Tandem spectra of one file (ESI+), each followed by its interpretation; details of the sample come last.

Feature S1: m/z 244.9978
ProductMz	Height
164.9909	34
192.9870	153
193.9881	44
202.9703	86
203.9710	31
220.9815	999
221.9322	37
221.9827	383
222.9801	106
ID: Reads as inorganic or metal-containing ion. Eluted at 55 s.

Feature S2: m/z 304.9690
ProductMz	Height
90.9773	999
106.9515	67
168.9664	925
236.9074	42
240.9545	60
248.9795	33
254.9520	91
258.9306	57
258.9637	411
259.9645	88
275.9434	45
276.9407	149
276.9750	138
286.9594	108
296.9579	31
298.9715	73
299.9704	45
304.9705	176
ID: Reads as inorganic or metal-containing ion. Eluted at 57 s.

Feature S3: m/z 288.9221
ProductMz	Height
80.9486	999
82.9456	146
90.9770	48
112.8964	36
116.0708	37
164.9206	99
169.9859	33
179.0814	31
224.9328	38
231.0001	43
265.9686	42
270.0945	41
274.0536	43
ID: Reads as inorganic or metal-containing ion. Eluted at 61 s.

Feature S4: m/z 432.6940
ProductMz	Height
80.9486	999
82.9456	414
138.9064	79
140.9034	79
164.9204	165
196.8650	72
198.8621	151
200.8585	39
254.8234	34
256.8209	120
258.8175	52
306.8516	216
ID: Reads as inorganic or metal-containing ion. Eluted at 63 s.

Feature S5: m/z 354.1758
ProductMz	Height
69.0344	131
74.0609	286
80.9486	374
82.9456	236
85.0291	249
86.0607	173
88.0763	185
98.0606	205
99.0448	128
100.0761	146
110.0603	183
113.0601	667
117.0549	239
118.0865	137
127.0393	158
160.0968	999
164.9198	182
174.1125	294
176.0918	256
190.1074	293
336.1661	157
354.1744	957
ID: Losses from the precursor: H2O to 336.1661, C6H12O6 to 174.1125. Fragments with one fitting formula: 127.0393 C6H7O3+, 118.0865 C5H12NO2+, 117.0549 C5H9O3+, 113.0601 C6H9O2+, 110.0603 C6H8NO+, 100.0761 C5H10NO+, 99.0448 C5H7O2+, 98.0606 C5H8NO+, 88.0763 C4H10NO+, 86.0607 C4H8NO+, 85.0291 C4H5O2+, 74.0609 C3H8NO+. Eluted at 65 s.

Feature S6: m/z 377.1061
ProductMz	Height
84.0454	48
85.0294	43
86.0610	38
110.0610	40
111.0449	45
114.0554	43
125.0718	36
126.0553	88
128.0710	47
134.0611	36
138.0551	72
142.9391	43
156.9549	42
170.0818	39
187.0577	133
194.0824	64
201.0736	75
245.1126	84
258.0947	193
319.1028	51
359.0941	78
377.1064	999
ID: Losses from the precursor: C6H8O6 to 201.0736. Fragments with one fitting formula: 170.0818 C8H12NO3+, 138.0551 C7H8NO2+, 128.0710 C6H10NO2+, 126.0553 C6H8NO2+, 125.0718 C6H9N2O+, 114.0554 C5H8NO2+, 111.0449 C6H7O2+, 110.0610 C6H8NO+. Eluted at 72 s.

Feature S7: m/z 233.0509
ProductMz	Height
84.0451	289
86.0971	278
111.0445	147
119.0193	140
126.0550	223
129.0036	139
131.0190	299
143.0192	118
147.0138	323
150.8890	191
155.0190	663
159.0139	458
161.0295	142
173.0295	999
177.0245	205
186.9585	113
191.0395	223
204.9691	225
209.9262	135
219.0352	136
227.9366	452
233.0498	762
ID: Losses from the precursor: C2H4O2 to 173.0295. Eluted at 76 s.

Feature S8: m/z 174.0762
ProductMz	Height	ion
60.0453	354	C2H6NO+ (loss of C5H6O3)
61.0115	233
69.0344	307	C4H5O+ (loss of C3H7NO3)
71.0499	390	C4H7O+ (loss of C3H5NO3)
84.0451	588	C4H6NO+ (loss of C3H6O3)
84.0814	256	C5H10N+ (loss of C2H2O4)
85.0291	400	C4H5O2+ (loss of C3H7NO2)
86.0607	268	C4H8NO+ (loss of C3H4O3)
88.0763	325	C4H10NO+ (loss of C3H2O3)
90.9038	221
97.0289	732	C5H5O2+ (loss of C2H7NO2)
98.0606	430	C5H8NO+ (loss of C2H4O3)
100.0762	201	C5H10NO+ (loss of C2H2O3)
101.0602	251	C5H9O2+ (loss of C2H3NO2)
114.0553	512	C5H8NO2+ (loss of C2H4O2)
115.0393	443	C5H7O3+ (loss of C2H5NO)
116.0709	350	C5H10NO2+ (loss of C2H2O2)
126.0551	191	C6H8NO2+ (loss of CH4O2)
149.9404	591
151.9375	798
156.0650	211	C7H10NO3+ (loss of H2O)
174.0759	999	C7H12NO4+ precursor
ID: Composition C7H12NO4+; not identified further. Eluted at 84 s.

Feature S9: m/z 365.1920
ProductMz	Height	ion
60.0818	375	C3H10N+
83.0499	616	C5H7O+
84.0451	494	C4H6NO+
85.0291	546	C4H5O2+
97.0290	267	C5H5O2+
98.0605	353	C5H8NO+
99.0445	339	C5H7O2+
100.0763	227	C5H10NO+
101.0603	253	C5H9O2+
110.0605	377	C6H8NO+
111.0446	527	C6H7O2+
126.0552	999	C6H8NO2+
128.0708	498	C6H10NO2+
129.0549	236	C6H9O3+
138.0551	886	C7H8NO2+
144.0653	280	C6H10NO3+
168.0658	368	C8H10NO3+ (loss of C7H19NO5)
170.0813	717	C8H12NO3+ (loss of C7H17NO5)
186.0756	313
204.0869	292	C8H14NO5+ (loss of C7H15NO3)
333.1659	232	C14H25N2O7+ (loss of CH4O)
347.1830	322	C15H27N2O7+ (loss of H2O)
ID: Tentative composition C15H29N2O8+. Eluted at 92 s.

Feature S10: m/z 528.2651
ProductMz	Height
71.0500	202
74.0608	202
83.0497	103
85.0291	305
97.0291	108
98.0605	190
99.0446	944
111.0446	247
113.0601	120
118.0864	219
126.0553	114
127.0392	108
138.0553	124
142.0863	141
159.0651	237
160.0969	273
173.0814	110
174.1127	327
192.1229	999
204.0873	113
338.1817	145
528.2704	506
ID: Fragments with one fitting formula: 174.1127 C8H16NO3+, 173.0814 C8H13O4+, 142.0863 C7H12NO2+, 138.0553 C7H8NO2+, 127.0392 C6H7O3+, 126.0553 C6H8NO2+, 118.0864 C5H12NO2+, 113.0601 C6H9O2+, 111.0446 C6H7O2+, 99.0446 C5H7O2+, 98.0605 C5H8NO+, 97.0291 C5H5O2+, 85.0291 C4H5O2+, 83.0497 C5H7O+, 74.0608 C3H8NO+. Eluted at 95 s.

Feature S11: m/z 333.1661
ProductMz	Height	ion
58.0660	40	C3H8N+
60.0454	47	C2H6NO+
83.0500	49	C5H7O+
84.0452	63	C4H6NO+
85.0292	63	C4H5O2+
97.0766	91	C5H9N2+
98.0606	57	C5H8NO+
109.0765	40	C6H9N2+
110.0608	42	C6H8NO+
111.0446	70	C6H7O2+
123.0442	45	C7H7O2+
126.0555	74	C6H8NO2+
128.0709	65	C6H10NO2+
138.0553	50	C7H8NO2+ (loss of C7H17NO5)
152.0706	41	C8H10NO2+ (loss of C6H15NO5)
170.0814	46	C8H12NO3+ (loss of C6H13NO4)
231.1337	78	C10H19N2O4+ (loss of C4H6O3)
265.1189	98	C13H17N2O4+ (loss of CH8O3)
273.1447	37	C12H21N2O5+ (loss of C2H4O2)
297.1447	85	C14H21N2O5+ (loss of 2 H2O)
315.1548	267
333.1662	999	C14H25N2O7+ precursor
ID: C14H25N2O7+; most likely C14H24N2O7 as [M+H]+. No structure assigned. Eluted at 97 s.

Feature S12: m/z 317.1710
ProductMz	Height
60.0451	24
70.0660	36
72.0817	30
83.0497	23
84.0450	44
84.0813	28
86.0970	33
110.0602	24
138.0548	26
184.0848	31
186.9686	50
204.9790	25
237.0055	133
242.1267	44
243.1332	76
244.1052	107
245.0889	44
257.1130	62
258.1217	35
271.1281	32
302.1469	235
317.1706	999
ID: C14H25N2O6+; most likely C14H24N2O6 as [M+H]+. No structure assigned. Eluted at 100 s.

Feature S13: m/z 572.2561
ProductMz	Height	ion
75.0449	314	C3H7O2+
84.0450	301	C4H6NO+
86.0607	362	C4H8NO+
98.0605	219	C5H8NO+
99.0445	471	C5H7O2+
110.0606	275	C6H8NO+
111.0445	508	C6H7O2+
115.0756	216	C6H11O2+
126.0552	541	C6H8NO2+
131.0704	301	C6H11O3+
138.0549	539	C7H8NO2+
143.0703	729	C7H11O3+
146.0815	217	C6H12NO3+
160.0965	217	C7H14NO3+
168.0657	223	C8H10NO3+
175.0969	229	C8H15O4+
204.0865	331	C8H14NO5+
248.1123	287
259.1285	249
266.1233	999
372.1763	300
572.2592	321	C23H42NO15+ precursor
ID: Tentative composition C23H42NO15+. Eluted at 105 s.

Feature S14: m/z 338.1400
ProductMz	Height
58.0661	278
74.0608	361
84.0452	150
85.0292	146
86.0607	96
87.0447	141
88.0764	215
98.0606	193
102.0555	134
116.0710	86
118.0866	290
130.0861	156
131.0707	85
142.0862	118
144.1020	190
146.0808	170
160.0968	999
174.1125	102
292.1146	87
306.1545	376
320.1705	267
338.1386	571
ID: Fragments with one fitting formula: 144.1020 C7H14NO2+, 131.0707 C6H11O3+, 118.0866 C5H12NO2+, 116.0710 C5H10NO2+, 102.0555 C4H8NO2+, 98.0606 C5H8NO+, 88.0764 C4H10NO+, 87.0447 C4H7O2+, 86.0607 C4H8NO+, 85.0292 C4H5O2+, 84.0452 C4H6NO+, 74.0608 C3H8NO+. Eluted at 111 s.

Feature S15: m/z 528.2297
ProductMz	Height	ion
58.0662	254	C3H8N+
74.0608	396	C3H8NO+
83.0498	435	C5H7O+
84.0450	320	C4H6NO+
85.0291	332	C4H5O2+
87.0447	171	C4H7O2+
98.0605	543	C5H8NO+
99.0446	205	C5H7O2+
100.0762	179	C5H10NO+
110.0605	430	C6H8NO+
111.0445	258	C6H7O2+
116.0708	290	C5H10NO2+
118.0864	242	C5H12NO2+
124.0759	205	C7H10NO+
126.0552	315	C6H8NO2+
138.0550	281	C7H8NO2+
142.0864	457	C7H12NO2+
146.0812	158	C6H12NO3+
160.0967	816	C7H14NO3+
174.1125	999	C8H16NO3+
204.0860	196
528.2230	401
ID: Tentative composition C21H38NO14+. Eluted at 116 s.

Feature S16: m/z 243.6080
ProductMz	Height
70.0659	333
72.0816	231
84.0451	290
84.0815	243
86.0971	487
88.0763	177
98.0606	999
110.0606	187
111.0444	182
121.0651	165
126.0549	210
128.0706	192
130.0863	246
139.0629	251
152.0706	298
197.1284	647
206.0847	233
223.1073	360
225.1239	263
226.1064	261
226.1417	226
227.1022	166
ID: Not annotated. Eluted at 120 s.

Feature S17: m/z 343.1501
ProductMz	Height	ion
70.0660	146	C4H8N+
72.0815	36	C4H10N+
83.0500	41	C5H7O+
84.0451	38	C4H6NO+
85.0291	31	C4H5O2+
86.0608	33	C4H8NO+
86.0971	32	C5H12N+
98.0606	30	C5H8NO+
116.0707	29	C5H10NO2+
128.0704	37	C6H10NO2+
138.0547	30	C7H8NO2+
201.1230	66
253.1184	30	C12H17N2O4+ (loss of C3H6O3)
255.0958	46
282.1211	33	C13H18N2O5+•
283.1285	75
297.1078	100
297.1445	73	C14H21N2O5+ (loss of CH2O2)
310.1159	54	C14H18N2O6+•
325.1407	41	C15H21N2O6+ (loss of H2O)
328.1255	52
343.1511	999	C15H23N2O7+ precursor
ID: C15H23N2O7+; most likely C15H22N2O7 as [M+H]+. No structure assigned. Eluted at 136 s.

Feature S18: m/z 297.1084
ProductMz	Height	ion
70.0661	125	C4H8N+
72.0816	134	C4H10N+
83.0500	93	C5H7O+
84.0814	121	C5H10N+
100.0763	94	C5H10NO+ (loss of C8H7NO5)
110.0605	100	C6H8NO+ (loss of C7H9NO5)
136.0758	103	C8H10NO+ (loss of C5H7NO5)
152.0566	146	C4H10NO5+ (loss of C9H7NO)
175.0871	178	C10H11N2O+ (loss of C3H6O5)
219.0763	122	C11H11N2O3+ (loss of C2H6O3)
234.1125	94
235.1081	92	C12H15N2O3+ (loss of CH2O3)
247.0719	152	C12H11N2O4+ (loss of CH6O2)
251.1028	96	C12H15N2O4+ (loss of CH2O2)
261.1231	150
265.0822	709	C12H13N2O5+ (loss of CH4O)
279.0976	263	C13H15N2O5+ (loss of H2O)
279.1349	309
280.0773	108
280.1171	130
280.1576	97
297.1083	999	C13H17N2O6+ precursor
ID: C13H17N2O6+; most likely C13H16N2O6 as [M+H]+. No structure assigned. Eluted at 143 s.

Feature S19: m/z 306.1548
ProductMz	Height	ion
60.0454	173	C2H6NO+
70.0660	132	C4H8N+
74.0610	162	C3H8NO+
83.0499	157	C5H7O+
84.0453	207	C4H6NO+
87.0448	376	C4H7O2+
88.0765	167	C4H10NO+
95.0496	138	C6H7O+
98.0608	138	C5H8NO+
110.0606	161	C6H8NO+ (loss of C7H16O6)
111.0447	145	C6H7O2+ (loss of C7H17NO5)
116.0711	186	C5H10NO2+ (loss of C8H14O5)
126.0554	177	C6H8NO2+ (loss of C7H16O5)
130.0863	595	C6H12NO2+ (loss of C7H12O5)
138.9737	154
176.1072	162	C11H14NO+ (loss of C2H10O6)
177.1154	185	C11H15NO+•
195.0656	132	C10H11O4+ (loss of C3H13NO3)
245.1286	128
261.1240	197
289.1183	999
289.1512	125
ID: Composition C13H24NO7+; not identified further. This scan alone may not settle the call. Eluted at 145 s.

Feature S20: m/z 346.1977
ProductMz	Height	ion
72.0816	287	C4H10N+
84.0450	169	C4H6NO+
84.0815	199	C5H10N+
86.0610	133	C4H8NO+
86.0972	529	C5H12N+
95.0497	173	C6H7O+
110.0605	161	C6H8NO+
111.0443	147	C6H7O2+
112.0759	161	C6H10NO+
128.0705	149	C6H10NO2+
136.0758	175	C8H10NO+
138.0552	159	C7H8NO2+
154.0865	125	C8H12NO2+ (loss of C7H16N2O4)
172.0972	140	C8H14NO3+ (loss of C7H14N2O3)
178.0859	172	C10H12NO2+ (loss of C5H16N2O4)
185.1648	207	C10H21N2O+ (loss of C5H7NO5)
212.1395	307	C10H18N3O2+ (loss of C5H10O4)
238.1069	150
287.1602	197	C13H23N2O5+ (loss of C2H5NO)
288.1447	195	C13H22NO6+ (loss of C2H6N2)
314.1715	245	C14H24N3O5+ (loss of CH4O)
346.1977	999	C15H28N3O6+ precursor
ID: Tentative composition C15H28N3O6+. This scan alone may not settle the call. Eluted at 147 s.
Structure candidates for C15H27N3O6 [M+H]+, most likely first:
  O=C(O)CCN1CCN(CCC(=O)O)CCN(CCC(=O)O)CC1: 0.09
  Ile-Val-Asp, CCC(C)C(N)C(=O)NC(C(=O)NC(CC(=O)O)C(=O)O)C(C)C: 0.05
  none of these: 0.86

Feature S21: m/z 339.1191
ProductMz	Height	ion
60.0453	140	C2H6NO+
74.0610	209	C3H8NO+
84.0452	148	C4H6NO+
85.0291	206	C4H5O2+
86.0973	179	C5H12N+
87.0449	192	C4H7O2+
98.0608	186	C5H8NO+
110.0604	164	C6H8NO+
124.0758	191	C7H10NO+
128.0710	222	C6H10NO2+
130.0866	258	C6H12NO2+
146.0812	999	C6H12NO3+ (loss of C9H7NO4)
147.0850	181
277.1183	170	C14H17N2O4+ (loss of CH2O3)
293.1172	183
303.0958	142
306.1543	376
321.1078	566
321.1452	377
322.0939	155	C15H16NO7+ (loss of NH3)
322.1331	168
339.1188	913	C15H19N2O7+ precursor
ID: Tentative composition C15H19N2O7+. This scan alone may not settle the call. Eluted at 156 s.

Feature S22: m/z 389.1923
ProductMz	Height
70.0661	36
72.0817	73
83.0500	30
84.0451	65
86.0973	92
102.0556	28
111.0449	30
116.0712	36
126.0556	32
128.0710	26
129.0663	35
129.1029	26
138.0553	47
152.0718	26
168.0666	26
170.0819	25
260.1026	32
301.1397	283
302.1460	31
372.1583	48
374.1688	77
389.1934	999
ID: Candidate ion formulas, none certain: C17H29N2O8+, score 0.44. Fragments with one fitting formula: 170.0819 C8H12NO3+, 168.0666 C8H10NO3+, 138.0553 C7H8NO2+, 129.1029 C6H13N2O+, 129.0663 C5H9N2O2+, 128.0710 C6H10NO2+, 126.0556 C6H8NO2+, 116.0712 C5H10NO2+, 111.0449 C6H7O2+, 102.0556 C4H8NO2+, 86.0973 C5H12N+, 84.0451 C4H6NO+. Eluted at 167 s.

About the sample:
Source given for the study: environmental samples
Material: marine dissolved organic matter, PPL extract
Extract: PPL solid-phase extraction
Method: laboratory 12
Study: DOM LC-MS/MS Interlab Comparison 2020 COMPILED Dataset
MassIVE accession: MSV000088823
